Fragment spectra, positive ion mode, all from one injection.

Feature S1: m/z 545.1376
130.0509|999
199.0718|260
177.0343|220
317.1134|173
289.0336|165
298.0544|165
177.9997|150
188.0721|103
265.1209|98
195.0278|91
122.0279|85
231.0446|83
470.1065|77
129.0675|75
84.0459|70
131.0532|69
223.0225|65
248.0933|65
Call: C21H29N4O9S2+; most likely C21H28N4O9S2 as [M+H]+. No structure assigned. Class: Carboxylic acids and derivatives. A better scan would help confirm this. Confidence 0.88. Retention time: 136 s.
Chance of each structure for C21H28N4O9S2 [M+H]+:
  NC(CSSCC(NC(=O)CCC(NC(=O)Cc1ccccc1)C(=O)O)C(=O)NCC(=O)O)C(=O)O (in silico) 16%
  other 84%

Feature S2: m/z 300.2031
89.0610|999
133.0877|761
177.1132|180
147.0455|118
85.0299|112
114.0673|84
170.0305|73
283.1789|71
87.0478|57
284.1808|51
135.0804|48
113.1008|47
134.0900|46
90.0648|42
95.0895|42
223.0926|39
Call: Fragment formulas: 133.0877 C6H13O3+, 89.0610 C4H9O2+, 85.0299 C4H5O2+. Likely Hexaethylene glycol, OCCOCCOCCOCCOCCOCCO (C12H26O7, [M+NH4]+). Class: Organooxygen compounds. Confidence 0.88. Retention time: 138 s.
Chance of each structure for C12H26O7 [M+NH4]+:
  Hexaethylene glycol, OCCOCCOCCOCCOCCOCCO 88%
  other 12%

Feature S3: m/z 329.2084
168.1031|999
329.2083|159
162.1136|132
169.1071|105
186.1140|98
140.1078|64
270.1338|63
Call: Fragment formulas: 168.1031 C9H14NO2+, 162.1136 C7H16NO3+. C16H29N2O5+; most likely C16H28N2O5 as [M+H]+. No structure assigned. Confidence 0.82. Retention time: 145 s.
Chance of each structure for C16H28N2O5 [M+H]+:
  C[N+](C)(C)CC(CC(=O)[O-])OC(=O)CCC(=O)N1CCCCC1 (in silico) 18%
  other 82%

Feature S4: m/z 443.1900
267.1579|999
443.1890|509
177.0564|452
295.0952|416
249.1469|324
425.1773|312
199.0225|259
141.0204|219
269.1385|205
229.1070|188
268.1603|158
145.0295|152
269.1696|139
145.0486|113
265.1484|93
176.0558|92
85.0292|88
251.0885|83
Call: Mass differences fit C6H8O6 to 267.1579. Tentative composition C19H32NaO10+. A better scan would help confirm this. Confidence 0.74. Retention time: 148 s.

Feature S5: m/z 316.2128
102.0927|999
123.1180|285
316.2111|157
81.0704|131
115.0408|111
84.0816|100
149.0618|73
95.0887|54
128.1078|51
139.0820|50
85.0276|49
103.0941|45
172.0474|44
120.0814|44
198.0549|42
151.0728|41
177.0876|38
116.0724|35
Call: Main product ions: 123.1180 C9H15+, 115.0408 C5H7O3+, 102.0927 C5H12NO+, 81.0704 C6H9+. C16H30NO5+; most likely C16H29NO5 as [M+H]+. No structure assigned. Class: Fatty Acyls. Confidence 0.88. Retention time: 150 s.
Chance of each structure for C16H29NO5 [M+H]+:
  COC(=O)CCC(=O)OCCN1C(C)(C)CC(O)CC1(C)C 11%
  CC1(C)CC(OC(=O)CCCC(=O)O)CC(C)(C)N1CCO (in silico) 3%
  COC(=O)CCC(=O)OC1CC(C)(C)N(CCO)C(C)(C)C1 (in silico) 3%
  other 83%

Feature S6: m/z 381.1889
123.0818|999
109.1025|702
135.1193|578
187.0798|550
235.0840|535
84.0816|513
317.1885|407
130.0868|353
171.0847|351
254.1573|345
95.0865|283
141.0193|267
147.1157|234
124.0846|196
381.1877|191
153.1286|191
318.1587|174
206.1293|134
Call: Fragments with one fitting formula: 135.1193 C10H15+, 109.1025 C8H13+, 84.0816 C5H10N+. Often a marker: 84.0816 (lysine or pipecolate immonium); isomers are possible. Ranked ion formulas (unconfirmed): C16H33N2O4S2+ (89% of fragment height). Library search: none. Retention time: 158 s.

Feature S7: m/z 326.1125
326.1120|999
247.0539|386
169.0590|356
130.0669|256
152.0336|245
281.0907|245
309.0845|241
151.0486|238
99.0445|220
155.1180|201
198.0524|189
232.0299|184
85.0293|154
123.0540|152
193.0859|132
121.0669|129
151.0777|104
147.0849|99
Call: Mass differences fit CH3NO to 281.0907. The ion is C15H17N3NaO4+. Class: Carboxylic acids and derivatives. A better scan would help confirm this. Confidence 0.97. Retention time: 159 s.

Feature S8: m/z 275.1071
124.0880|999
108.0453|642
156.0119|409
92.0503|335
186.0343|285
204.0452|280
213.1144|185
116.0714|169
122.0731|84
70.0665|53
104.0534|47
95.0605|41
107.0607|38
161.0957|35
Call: Fragments with one fitting formula: 116.0714 C5H10NO2+, 92.0503 C6H6N+, 70.0665 C4H8N+. Ranked ion formulas (unconfirmed): C11H19N2O4S+ (93% of fragment height). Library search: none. Retention time: 163 s.

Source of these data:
Species: Homo sapiens
MS platform: maXis
Study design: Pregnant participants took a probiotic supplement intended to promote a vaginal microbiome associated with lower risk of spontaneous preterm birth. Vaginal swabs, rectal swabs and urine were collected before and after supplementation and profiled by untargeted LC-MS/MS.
Clinical group: pregnant
Treatment: after probiotic supplement
Material: urine
Method: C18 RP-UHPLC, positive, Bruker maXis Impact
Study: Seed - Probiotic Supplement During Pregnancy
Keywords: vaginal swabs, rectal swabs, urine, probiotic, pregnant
